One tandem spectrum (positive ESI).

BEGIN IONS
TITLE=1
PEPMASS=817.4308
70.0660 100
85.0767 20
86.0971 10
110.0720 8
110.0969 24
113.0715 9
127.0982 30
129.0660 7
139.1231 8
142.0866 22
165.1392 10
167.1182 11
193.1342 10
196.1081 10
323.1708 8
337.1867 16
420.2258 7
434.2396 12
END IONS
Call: Tentative composition C35H61N8O14+. This spectrum alone may not be enough to confirm it. (p = 0.68). It comes off at 652 s.

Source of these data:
Organism: Theonella swinhoei
Acquired on: Q Exactive
Study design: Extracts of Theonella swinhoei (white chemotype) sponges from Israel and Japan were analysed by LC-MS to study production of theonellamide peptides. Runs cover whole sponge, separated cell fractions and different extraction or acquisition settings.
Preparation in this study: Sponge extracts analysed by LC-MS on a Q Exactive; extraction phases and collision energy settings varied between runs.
Data set: Theonella swinhoei (white chemotype)
Accession: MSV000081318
